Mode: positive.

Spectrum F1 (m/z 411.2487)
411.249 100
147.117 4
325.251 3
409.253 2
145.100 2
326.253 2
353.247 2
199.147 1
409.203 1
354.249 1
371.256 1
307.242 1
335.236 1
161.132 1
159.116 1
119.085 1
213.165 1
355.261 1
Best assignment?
[M+Na]+ of C24H36O4; a weak lead is 3,12-Diketocholanic acid, CC(CCC(=O)O)C1CCC2C3CCC4CC(=O)CCC4(C)C3CC(=O)C12C or something close to it. Likely class: Steroids and steroid derivatives. Estimated probability 0.51. Elutes at 5.7 min.
Peak assignments: 119.085 C9H11+; 145.100 C11H13+; 147.117 C11H15+; 161.132 C12H17+; 213.165 C16H21+ loss of C8H15NaO4; 411.249 C24H36NaO4+ precursor
Ranked candidates for C24H36O4 [M+Na]+: 3,12-Diketocholanic acid, CC(CCC(=O)O)C1CCC2C3CCC4CC(=O)CCC4(C)C3CC(=O)C12C, p=41%; 3,7-Diketocholanic acid, CC(CCC(=O)O)C1CCC2C3C(=O)CC4CC(=O)CCC4(C)C3CCC12C, p=5%; other, p=54%

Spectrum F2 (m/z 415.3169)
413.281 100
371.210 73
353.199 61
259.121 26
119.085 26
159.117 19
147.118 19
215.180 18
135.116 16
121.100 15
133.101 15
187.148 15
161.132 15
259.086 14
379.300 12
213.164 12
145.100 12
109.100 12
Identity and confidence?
Best ion formula, uncertain: C27H43O3+. Elutes at 5.8 min.

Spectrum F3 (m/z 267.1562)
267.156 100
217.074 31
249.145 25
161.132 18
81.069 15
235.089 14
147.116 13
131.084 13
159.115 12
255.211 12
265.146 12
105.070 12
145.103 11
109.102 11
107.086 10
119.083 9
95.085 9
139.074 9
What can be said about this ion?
Best ion formula, uncertain: C15H23O4+. Elutes at 5.8 min.

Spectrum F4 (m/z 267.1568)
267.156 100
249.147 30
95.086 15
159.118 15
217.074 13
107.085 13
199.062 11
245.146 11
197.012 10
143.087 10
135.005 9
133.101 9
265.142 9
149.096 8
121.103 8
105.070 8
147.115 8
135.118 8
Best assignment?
Likely formula C15H22O4 ([M+H]+, ion C15H23O4+). Elutes at 5.9 min.

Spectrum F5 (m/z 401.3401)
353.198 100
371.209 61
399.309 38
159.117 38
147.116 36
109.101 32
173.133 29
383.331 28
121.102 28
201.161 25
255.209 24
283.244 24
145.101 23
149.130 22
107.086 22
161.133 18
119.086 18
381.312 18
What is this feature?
The ion is C27H45O2+. This ion alone may not settle the call. Estimated probability 0.95. Elutes at 5.9 min.
Peak assignments: 107.086 C8H11+; 109.101 C8H13+; 119.086 C9H11+; 121.102 C9H13+; 145.101 C11H13+; 147.116 C11H15+; 149.130 C11H17+; 159.117 C12H15+; 161.133 C12H17+; 173.133 C13H17+; 201.161 C15H21+; 255.209 C19H27+ loss of C8H18O2; 283.244 C21H31+ loss of C6H14O2; 383.331 C27H43O+ loss of H2O

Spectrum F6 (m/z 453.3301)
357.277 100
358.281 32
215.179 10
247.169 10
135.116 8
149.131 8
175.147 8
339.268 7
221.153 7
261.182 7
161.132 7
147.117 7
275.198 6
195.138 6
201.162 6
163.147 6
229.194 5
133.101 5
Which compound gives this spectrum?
Ranked ion formulas (unconfirmed): C25H45N2O5+, score 0.21. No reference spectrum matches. Elutes at 5.9 min.

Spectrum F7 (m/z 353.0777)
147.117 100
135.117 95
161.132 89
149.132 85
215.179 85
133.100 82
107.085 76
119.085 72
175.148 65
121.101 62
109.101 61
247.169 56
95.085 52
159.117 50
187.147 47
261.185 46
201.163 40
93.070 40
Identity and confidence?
Best ion formula, uncertain: C18H18KO5+. A better scan would help confirm this. Elutes at 6.0 min.

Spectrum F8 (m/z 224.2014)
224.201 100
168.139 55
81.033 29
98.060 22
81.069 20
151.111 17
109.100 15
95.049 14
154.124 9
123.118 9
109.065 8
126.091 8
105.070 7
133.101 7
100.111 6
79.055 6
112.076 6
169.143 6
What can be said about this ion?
Likely the lipid FA 10:2 amide of isobutylamine (C14H25NO, [M+H]+). Estimated probability 0.77. Elutes at 6.2 min.
Peak assignments: 79.055 C6H7+ loss of C8H19NO; 81.033 C5H5O+ loss of C9H21N; 81.069 C6H9+ loss of C8H17NO; 95.049 C6H7O+ loss of C8H19N; 98.060 C5H8NO+ loss of C9H18; 100.111 C6H14N+ loss of C8H12O; 105.070 C8H9+ loss of C6H17NO; 109.065 C7H9O+ loss of C7H17N; 109.100 C8H13+ loss of C6H13NO; 112.076 C6H10NO+ loss of C8H16; 123.118 C9H15+ loss of C5H11NO; 126.091 C7H12NO+ loss of C7H14; 151.111 C10H15O+ loss of C4H11N; 154.124 C9H16NO+ loss of C5H10; 168.139 C10H18NO+ loss of C4H8; 224.201 C14H26NO+ precursor

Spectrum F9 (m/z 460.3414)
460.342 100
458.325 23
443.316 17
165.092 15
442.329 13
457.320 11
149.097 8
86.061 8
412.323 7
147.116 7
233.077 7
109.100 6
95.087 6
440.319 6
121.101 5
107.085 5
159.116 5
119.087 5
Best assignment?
Precursor loses NH3 to 443.316, H2O to 442.329. Ranked ion formulas (unconfirmed): C28H46NO4+, score 0.75; C25H50NO4S+, score 0.25. Assuming C28H46NO4+: peaks explained: 443.316 C28H43O4+, 442.329 C28H44NO3+, 412.323 C27H42NO2+, 165.092 C10H13O2+, 159.116 C12H15+, 149.097 C10H13O+, 147.116 C11H15+, 121.101 C9H13+, 119.087 C9H11+, 109.100 C8H13+, 107.085 C8H11+, 86.061 C4H8NO+. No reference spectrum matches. Elutes at 6.2 min.

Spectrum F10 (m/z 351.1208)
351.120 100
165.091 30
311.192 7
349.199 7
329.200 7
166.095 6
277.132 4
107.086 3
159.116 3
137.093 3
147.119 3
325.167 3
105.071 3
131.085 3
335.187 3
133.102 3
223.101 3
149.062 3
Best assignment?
Tentatively 2-(2-benzoyloxyethoxy)ethyl 4-methylbenzoate, Cc1ccc(C(=O)OCCOCCOC(=O)c2ccccc2)cc1 (C19H20O5, [M+Na]+). Likely class: Benzene and substituted derivatives. This ion alone may not settle the call. Estimated probability 0.50. Elutes at 6.3 min.
Peak assignments: 105.071 C8H9+; 107.086 C8H11+; 131.085 C10H11+; 133.102 C10H13+; 137.093 C7H14NaO+; 159.116 C12H15+ loss of C7H5NaO5; 165.091 C10H13O2+ loss of C9H7NaO3; 351.120 C19H20NaO5+ precursor

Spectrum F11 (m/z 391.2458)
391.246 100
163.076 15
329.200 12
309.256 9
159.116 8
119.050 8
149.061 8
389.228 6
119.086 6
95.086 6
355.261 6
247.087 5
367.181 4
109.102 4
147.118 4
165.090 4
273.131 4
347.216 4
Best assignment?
Best ion formula, uncertain: C23H35O5+. Estimated probability 0.62. Elutes at 6.3 min.
Peak assignments: 95.086 C7H11+; 109.102 C8H13+; 119.050 C8H7O+; 119.086 C9H11+; 147.118 C11H15+; 159.116 C12H15+; 163.076 C10H11O2+; 165.090 C10H13O2+; 391.246 C23H35O5+ precursor

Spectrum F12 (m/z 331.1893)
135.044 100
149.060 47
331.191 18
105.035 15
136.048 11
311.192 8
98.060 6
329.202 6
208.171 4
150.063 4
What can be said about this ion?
Best ion formula, uncertain: C20H27O4+. A better scan would help confirm this. Estimated probability 0.79. Elutes at 6.4 min.
Peak assignments: 105.035 C7H5O+; 135.044 C8H7O2+ loss of C12H20O2; 149.060 C9H9O2+ loss of C11H18O2; 331.191 C20H27O4+ precursor

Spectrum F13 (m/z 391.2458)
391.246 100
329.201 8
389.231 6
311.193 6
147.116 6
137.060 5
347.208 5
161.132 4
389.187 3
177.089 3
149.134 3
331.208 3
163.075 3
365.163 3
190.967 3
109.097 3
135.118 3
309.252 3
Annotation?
The ion is C21H36NaO5+. This ion alone may not settle the call. Elutes at 6.4 min.

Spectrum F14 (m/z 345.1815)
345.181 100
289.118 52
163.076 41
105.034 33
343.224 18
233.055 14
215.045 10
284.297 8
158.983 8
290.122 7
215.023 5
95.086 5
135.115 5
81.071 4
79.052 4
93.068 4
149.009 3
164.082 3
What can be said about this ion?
Likely formula C15H31O5P ([M+Na]+, ion C15H31NaO5P+). Likely class: Organic phosphonic acids and derivatives. A better scan would help confirm this. Estimated probability 0.70. Elutes at 6.4 min.
Peak assignments: 81.071 C6H9+; 95.086 C7H11+; 105.034 C7H5O+; 163.076 C10H11O2+ loss of C5H20NaO3P; 215.045 C7H13NaO4P+ loss of C8H18O; 233.055 C7H15NaO5P+ loss of C8H16; 289.118 C11H23NaO5P+ loss of C4H8; 345.181 C15H31NaO5P+ precursor
Ranked candidates for C15H31O5P [M+Na]+: butyl 3-dibutoxyphosphorylpropanoate, CCCCOC(=O)CCP(=O)(OCCCC)OCCCC, p=33%; butyl 2-dibutoxyphosphorylpropanoate, CCCCOC(=O)C(C)P(=O)(OCCCC)OCCCC, p=5%; other, p=62%

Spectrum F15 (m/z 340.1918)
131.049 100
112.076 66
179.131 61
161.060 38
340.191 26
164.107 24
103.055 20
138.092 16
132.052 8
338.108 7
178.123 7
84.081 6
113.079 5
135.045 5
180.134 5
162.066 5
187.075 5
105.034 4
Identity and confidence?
Ranked ion formulas (unconfirmed): C18H30NO3S+, score 0.61; C21H26NO3+, score 0.21. Top candidate: [M+H]+ of C18H29NO3S. Assuming C18H30NO3S+: peaks explained: 187.075 C12H11O2+, 178.123 C11H16NO+, 164.107 C10H14NO+, 161.060 C10H9O2+, 138.092 C8H12NO+, 135.045 C8H7O2+, 131.049 C9H7O+, 112.076 C6H10NO+, 105.034 C7H5O+, 103.055 C8H7+, 84.081 C5H10N+. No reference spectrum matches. Elutes at 6.5 min.

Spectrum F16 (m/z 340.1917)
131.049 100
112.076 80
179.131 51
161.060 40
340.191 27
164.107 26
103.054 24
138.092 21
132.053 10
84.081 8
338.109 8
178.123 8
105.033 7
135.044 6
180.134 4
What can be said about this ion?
By mass alone: 84.081 C5H10N+. Ranked ion formulas (unconfirmed): C21H26NO3+, score 0.18. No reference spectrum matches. Elutes at 6.5 min.

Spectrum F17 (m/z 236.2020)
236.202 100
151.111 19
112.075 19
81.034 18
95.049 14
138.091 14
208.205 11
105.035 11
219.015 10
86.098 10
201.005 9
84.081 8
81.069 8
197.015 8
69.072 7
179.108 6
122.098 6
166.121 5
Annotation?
A weak lead: FA 10:2 amide of piperidine, C15H25NO, [M+H]+. Estimated probability 0.56. Elutes at 6.5 min.
Peak assignments: 81.034 C5H5O+ loss of C10H21N; 81.069 C6H9+ loss of C9H17NO; 84.081 C5H10N+ loss of C10H16O; 86.098 C5H12N+ loss of C10H14O; 95.049 C6H7O+ loss of C9H19N; 105.035 C7H5O+ loss of C8H21N; 112.075 C6H10NO+ loss of C9H16; 138.091 C8H12NO+ loss of C7H14; 151.111 C10H15O+ loss of C5H11N; 166.121 C10H16NO+ loss of C5H10; 208.205 C14H26N+ loss of CO; 236.202 C15H26NO+ precursor

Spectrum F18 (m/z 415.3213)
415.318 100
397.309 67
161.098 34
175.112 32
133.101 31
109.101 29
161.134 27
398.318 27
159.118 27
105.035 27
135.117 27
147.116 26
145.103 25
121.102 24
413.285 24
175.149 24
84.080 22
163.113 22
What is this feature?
Precursor loses H2O to 397.309. By mass alone: 121.102 C9H13+, 84.080 C5H10N+. Often a marker: 84.080 (lysine or pipecolate immonium); isomers are possible. Formula: undetermined. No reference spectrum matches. Elutes at 6.5 min.

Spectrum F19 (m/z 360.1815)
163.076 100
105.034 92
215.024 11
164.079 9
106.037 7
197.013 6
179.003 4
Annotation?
Best ion formula, uncertain: C20H26NO5+. This ion alone may not settle the call. Estimated probability 0.72. Elutes at 6.7 min.
Peak assignments: 105.034 C7H5O+; 163.076 C10H11O2+ loss of C10H15NO3

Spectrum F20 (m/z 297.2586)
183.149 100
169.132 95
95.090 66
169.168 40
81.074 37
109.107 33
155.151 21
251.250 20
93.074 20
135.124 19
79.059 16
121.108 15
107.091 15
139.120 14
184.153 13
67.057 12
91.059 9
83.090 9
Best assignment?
Formula: undetermined. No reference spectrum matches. Elutes at 7.0 min.

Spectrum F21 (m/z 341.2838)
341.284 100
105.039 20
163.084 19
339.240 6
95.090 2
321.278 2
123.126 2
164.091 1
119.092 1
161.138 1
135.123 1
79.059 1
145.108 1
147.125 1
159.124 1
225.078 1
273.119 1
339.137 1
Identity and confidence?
By mass alone: 161.138 C6H17N4O+. Formula: undetermined. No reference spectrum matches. Elutes at 7.1 min.

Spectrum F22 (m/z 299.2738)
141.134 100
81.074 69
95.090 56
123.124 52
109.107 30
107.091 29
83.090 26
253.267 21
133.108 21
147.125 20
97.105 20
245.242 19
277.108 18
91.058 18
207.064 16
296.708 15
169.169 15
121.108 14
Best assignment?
Precursor loses CH2O2 to 253.267, 3 H2O to 245.242. Formula: undetermined. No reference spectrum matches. Elutes at 7.3 min.

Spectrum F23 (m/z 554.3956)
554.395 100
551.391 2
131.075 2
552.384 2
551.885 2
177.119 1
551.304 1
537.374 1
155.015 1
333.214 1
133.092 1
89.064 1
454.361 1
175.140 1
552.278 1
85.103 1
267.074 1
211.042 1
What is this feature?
Precursor loses NH3 to 537.374. By mass alone: 85.103 C6H13+. Formula: undetermined. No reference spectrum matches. Elutes at 7.9 min.

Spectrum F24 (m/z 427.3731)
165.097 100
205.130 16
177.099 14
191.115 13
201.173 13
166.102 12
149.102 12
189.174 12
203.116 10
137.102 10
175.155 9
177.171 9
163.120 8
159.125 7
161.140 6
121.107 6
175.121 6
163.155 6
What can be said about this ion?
By mass alone: 163.155 C6H19N4O+, 161.140 C6H17N4O+. Formula: undetermined. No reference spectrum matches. Elutes at 8.2 min.

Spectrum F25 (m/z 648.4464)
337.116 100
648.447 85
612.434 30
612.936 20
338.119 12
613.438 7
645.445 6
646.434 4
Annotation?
Ranked ion formulas (unconfirmed): C34H66NO8S+, score 0.13. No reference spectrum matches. Elutes at 8.4 min.

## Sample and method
Sample origin: Homo sapiens
MS platform: impact
Preparation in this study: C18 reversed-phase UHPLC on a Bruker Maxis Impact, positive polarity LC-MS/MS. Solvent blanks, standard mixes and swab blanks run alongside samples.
This injection: method: C18 RP-UHPLC, positive mode, Bruker Maxis Impact; material: Urine
Study: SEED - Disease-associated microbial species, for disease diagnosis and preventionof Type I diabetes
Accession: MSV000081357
